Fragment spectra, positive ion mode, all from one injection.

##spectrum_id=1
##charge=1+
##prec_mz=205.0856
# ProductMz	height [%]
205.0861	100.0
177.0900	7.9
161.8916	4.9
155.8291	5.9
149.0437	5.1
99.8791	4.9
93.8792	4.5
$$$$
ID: Ion formula probably C12H13O3+. Retention time: 23.1 min.

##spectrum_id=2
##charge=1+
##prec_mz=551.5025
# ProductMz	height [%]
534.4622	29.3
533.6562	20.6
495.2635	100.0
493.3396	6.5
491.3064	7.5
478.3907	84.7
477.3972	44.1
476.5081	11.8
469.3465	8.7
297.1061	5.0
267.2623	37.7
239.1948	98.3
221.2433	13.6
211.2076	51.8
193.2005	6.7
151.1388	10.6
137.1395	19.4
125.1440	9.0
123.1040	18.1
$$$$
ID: Ion formula C35H67O4+; adduct and structure open. A better scan would help confirm this. Retention time: 23.2 min.

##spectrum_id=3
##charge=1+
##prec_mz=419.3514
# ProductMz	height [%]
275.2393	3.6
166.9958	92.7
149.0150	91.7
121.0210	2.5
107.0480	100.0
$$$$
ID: Ion formula probably C27H47O3+. A better scan would help confirm this. Much of the strong signal is not assigned to this ion. Retention time: 23.3 min.

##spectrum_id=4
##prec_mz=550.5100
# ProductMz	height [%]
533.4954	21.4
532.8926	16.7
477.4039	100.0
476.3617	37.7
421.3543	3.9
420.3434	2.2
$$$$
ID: Ion formula probably C35H66NO3+. What was isolated is the M+2 isotope of that ion. Retention time: 23.3 min.

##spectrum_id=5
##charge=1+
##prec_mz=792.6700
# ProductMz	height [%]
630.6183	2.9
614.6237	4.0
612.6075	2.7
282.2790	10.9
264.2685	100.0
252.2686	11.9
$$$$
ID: Likely the lipid HexCer 42:2;O2 (C48H91NO8, [M+H-H2O]+). Retention time: 23.4 min.
Peak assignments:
- 252.2686: C17H34N+
- 264.2685: C18H34N+
- 282.2790: C18H36NO+

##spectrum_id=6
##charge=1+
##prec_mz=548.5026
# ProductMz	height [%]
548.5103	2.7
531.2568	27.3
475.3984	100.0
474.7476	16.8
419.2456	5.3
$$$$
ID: Ion formula C35H66NO3+; adduct and structure open. A better scan would help confirm this. Retention time: 23.4 min.

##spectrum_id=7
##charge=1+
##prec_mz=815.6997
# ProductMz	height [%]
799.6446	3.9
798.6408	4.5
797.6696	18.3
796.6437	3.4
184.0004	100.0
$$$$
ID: A weak lead: SM 42:1;O2, C47H95N2O6P, [M+H]+. A better scan would help confirm this. Retention time: 23.5 min.
Peak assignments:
- 184.0004: C3H7NO6P+

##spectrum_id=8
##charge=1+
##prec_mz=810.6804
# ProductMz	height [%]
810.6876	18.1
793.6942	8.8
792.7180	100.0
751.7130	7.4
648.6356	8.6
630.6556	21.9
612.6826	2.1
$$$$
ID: Ion formula probably C48H92NO8+. Much of the strong signal is not assigned to this ion. Retention time: 23.5 min.

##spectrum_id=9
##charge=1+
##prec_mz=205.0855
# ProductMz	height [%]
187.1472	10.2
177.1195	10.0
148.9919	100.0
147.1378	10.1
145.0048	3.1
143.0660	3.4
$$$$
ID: Ion formula probably C12H13O3+. A better scan would help confirm this. Much of the strong signal is not assigned to this ion. Retention time: 23.7 min.

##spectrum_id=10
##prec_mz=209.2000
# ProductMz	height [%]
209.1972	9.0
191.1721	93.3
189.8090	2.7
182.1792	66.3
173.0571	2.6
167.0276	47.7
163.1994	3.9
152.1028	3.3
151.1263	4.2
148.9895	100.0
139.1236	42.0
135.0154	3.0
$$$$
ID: Ion formula probably C13H25N2+. A better scan would help confirm this. Much of the strong signal is not assigned to this ion. Retention time: 23.7 min.

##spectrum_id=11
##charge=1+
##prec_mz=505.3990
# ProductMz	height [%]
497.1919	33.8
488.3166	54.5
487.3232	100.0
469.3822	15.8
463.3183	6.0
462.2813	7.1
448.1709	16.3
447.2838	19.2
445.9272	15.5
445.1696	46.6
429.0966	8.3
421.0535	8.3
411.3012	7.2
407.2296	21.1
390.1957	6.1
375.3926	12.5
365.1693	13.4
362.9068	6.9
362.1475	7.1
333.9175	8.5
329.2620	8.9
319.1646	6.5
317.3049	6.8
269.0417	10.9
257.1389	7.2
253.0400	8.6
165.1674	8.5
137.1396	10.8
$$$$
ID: Ion formula probably C30H53N2O4+. A better scan would help confirm this. Much of the strong signal is not assigned to this ion. Retention time: 23.8 min.

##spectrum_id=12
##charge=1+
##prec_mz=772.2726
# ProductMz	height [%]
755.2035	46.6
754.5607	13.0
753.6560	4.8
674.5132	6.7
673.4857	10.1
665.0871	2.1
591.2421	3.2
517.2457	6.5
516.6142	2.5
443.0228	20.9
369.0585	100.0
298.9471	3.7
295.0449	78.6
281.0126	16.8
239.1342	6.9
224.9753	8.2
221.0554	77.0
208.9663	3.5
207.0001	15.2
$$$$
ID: Reads as siloxane background ion. A better scan would help confirm this. Retention time: 23.8 min.

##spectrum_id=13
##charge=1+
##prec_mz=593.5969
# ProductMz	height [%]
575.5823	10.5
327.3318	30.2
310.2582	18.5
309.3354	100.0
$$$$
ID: Ion formula C38H77N2O2+; adduct and structure open. A better scan would help confirm this. Much of the strong signal is not assigned to this ion. Retention time: 23.9 min.

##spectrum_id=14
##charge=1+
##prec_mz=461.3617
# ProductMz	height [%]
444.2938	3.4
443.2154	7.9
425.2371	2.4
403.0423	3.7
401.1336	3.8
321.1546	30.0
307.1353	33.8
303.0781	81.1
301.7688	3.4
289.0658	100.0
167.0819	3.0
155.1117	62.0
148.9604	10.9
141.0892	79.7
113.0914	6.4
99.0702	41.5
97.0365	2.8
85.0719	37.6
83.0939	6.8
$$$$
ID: Ion formula C29H49O4+; adduct and structure open. A better scan would help confirm this. Much of the strong signal is not assigned to this ion. Retention time: 23.9 min.

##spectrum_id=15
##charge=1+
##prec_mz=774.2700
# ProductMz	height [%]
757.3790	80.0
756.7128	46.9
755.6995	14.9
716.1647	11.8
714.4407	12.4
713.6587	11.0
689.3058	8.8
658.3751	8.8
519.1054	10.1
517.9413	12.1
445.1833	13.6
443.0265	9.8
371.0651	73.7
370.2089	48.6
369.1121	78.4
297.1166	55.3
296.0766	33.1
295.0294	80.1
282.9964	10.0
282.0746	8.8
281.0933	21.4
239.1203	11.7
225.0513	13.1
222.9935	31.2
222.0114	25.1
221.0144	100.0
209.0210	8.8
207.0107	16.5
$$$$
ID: Reads as siloxane background ion. A better scan would help confirm this. Retention time: 23.9 min.

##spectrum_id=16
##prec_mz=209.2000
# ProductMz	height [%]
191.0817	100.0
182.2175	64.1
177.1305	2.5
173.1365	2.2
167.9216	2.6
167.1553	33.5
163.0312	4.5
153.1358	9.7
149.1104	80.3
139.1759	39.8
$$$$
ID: Ion formula probably C13H25N2+. A better scan would help confirm this. Much of the strong signal is not assigned to this ion. Retention time: 24.0 min.

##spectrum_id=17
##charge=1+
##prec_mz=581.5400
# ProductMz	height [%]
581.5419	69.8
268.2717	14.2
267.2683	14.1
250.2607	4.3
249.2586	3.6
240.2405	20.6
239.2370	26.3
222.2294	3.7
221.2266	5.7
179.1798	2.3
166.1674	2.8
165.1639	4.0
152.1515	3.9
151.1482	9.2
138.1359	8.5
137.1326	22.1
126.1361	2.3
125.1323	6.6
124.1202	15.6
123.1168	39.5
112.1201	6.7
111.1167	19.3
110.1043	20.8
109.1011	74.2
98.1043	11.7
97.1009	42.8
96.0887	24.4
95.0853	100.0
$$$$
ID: Fragments with one fitting formula: 151.1482 C11H19+, 137.1326 C10H17+, 125.1323 C9H17+, 123.1168 C9H15+, 111.1167 C8H15+, 109.1011 C8H13+, 97.1009 C7H13+, 95.0853 C7H11+. Formula candidates: C39H69N2O+ 0.34. Retention time: 24.2 min.

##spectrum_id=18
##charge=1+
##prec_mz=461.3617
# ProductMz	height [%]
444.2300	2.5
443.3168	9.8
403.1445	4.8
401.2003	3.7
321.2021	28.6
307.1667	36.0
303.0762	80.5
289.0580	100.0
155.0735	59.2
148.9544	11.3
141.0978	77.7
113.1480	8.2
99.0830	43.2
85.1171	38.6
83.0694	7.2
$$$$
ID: Ion formula C29H49O4+; adduct and structure open. A better scan would help confirm this. Much of the strong signal is not assigned to this ion. Retention time: 24.2 min.

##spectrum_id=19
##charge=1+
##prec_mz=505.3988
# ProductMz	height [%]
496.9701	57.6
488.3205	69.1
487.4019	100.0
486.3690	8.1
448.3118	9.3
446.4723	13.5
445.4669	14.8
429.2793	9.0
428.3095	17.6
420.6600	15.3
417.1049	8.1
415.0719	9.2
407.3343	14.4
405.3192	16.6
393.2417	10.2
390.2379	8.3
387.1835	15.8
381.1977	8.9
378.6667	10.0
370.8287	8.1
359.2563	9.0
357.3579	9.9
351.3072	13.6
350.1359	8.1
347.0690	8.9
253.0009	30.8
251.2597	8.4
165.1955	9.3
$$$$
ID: Ion formula probably C30H53N2O4+. A better scan would help confirm this. Retention time: 24.4 min.

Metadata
Acquired on: LTQ Velos ETD
Method: lipidomics LC-MS/MS positive mode
Run type: pooled QC
Study: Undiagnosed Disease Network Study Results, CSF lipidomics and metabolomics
